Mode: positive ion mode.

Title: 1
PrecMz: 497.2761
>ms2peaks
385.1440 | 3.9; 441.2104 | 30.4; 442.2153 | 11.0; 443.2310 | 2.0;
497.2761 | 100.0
Tentative composition C26H34N8NaO+. This scan alone may not settle the call. Retention 338 s.

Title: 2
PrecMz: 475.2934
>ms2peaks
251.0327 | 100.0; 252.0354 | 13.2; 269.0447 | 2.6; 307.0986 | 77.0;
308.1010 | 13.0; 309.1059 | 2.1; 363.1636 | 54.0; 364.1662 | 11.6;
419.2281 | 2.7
Tentative composition C26H35N8O+. This ion alone may not settle the call. Some main peaks are unassigned, so the spectrum may be mixed. Retention 340 s.

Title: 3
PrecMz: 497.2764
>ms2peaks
385.1456 | 2.8; 441.2120 | 30.2 C22H26N8NaO+; 442.2201 | 8.2 C22H27N8NaO+•; 443.2170 | 1.7;
459.2108 | 1.2; 482.2314 | 1.1; 497.2751 | 100.0 precursor
Tentative composition C26H34N8NaO+. This scan alone may not settle the call. Retention 340 s.

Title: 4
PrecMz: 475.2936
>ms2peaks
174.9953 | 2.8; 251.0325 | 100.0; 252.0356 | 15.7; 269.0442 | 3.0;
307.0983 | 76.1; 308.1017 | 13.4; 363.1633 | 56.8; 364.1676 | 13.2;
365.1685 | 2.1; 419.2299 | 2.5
Tentative composition C26H35N8O+. This ion alone may not settle the call. Some main peaks are unassigned, so the spectrum may be mixed. Retention 341 s.

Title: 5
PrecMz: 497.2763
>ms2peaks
235.0340 | 1.0; 385.1462 | 3.2; 441.2122 | 31.9 C22H26N8NaO+; 442.2148 | 8.0;
443.2160 | 2.4; 495.2553 | 1.1; 497.2756 | 100.0 precursor
Tentative composition C26H34N8NaO+. This scan alone may not settle the call. Retention 341 s.

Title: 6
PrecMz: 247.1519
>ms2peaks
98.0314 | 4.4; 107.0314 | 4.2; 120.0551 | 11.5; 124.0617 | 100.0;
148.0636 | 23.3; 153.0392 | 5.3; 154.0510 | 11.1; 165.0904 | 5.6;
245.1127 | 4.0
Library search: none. Formula: undetermined. Retention 342 s.

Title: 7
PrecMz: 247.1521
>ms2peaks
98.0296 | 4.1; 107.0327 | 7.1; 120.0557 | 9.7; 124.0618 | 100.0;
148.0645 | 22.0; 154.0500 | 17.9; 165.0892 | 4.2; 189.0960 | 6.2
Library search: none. Formula: undetermined. Retention 353 s.

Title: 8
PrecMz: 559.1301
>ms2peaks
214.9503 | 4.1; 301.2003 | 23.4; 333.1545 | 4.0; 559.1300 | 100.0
Tentative composition C26H25ClN6NaO3S+. This scan alone may not settle the call. Retention 373 s.

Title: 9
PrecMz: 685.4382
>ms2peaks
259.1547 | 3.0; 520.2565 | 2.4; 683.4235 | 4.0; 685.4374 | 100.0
Tentative composition C42H63NaO4P+. This scan alone may not settle the call. Retention 388 s.

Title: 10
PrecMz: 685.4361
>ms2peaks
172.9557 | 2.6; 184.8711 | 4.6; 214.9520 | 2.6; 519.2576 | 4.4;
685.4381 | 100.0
Tentative composition C42H63NaO4P+. This scan alone may not settle the call. Retention 390 s.

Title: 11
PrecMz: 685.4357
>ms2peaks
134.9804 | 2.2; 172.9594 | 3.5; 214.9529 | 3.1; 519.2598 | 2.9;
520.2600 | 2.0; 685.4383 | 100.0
Tentative composition C42H63NaO4P+. This scan alone may not settle the call. Retention 392 s.

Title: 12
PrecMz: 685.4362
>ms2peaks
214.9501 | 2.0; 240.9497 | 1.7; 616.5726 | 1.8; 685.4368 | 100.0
Tentative composition C42H63NaO4P+. This scan alone may not settle the call. Retention 394 s.

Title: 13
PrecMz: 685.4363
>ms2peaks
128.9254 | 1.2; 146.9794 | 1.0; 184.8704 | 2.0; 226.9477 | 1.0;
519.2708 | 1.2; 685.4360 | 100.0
The ion is C42H63NaO4P+. This ion alone may not settle the call. Retention 408 s.

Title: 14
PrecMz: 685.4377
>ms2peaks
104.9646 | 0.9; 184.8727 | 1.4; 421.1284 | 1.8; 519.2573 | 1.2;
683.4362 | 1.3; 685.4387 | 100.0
Tentative composition C42H63NaO4P+. This ion alone may not settle the call. Retention 411 s.

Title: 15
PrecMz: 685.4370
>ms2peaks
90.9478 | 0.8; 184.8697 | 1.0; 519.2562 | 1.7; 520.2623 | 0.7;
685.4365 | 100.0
The ion is C42H63NaO4P+. This ion alone may not settle the call. Retention 433 s.

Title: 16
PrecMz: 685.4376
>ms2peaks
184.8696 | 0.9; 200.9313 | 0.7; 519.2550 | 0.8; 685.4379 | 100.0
The ion is C42H63NaO4P+. This ion alone may not settle the call. Retention 435 s.

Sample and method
Species named by the depositors: Skin microbe isolates
Acquired on: impact HD
Preparation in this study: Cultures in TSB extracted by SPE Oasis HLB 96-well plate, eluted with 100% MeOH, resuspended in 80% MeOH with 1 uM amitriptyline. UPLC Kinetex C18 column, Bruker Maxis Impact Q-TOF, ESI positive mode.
Setting: human skin isolate
Material: culture extract of skin isolate
Medium: TSB
Extract: SPE HLB, 100% MeOH elution
Data set: Human Skin Microbiome Isolates
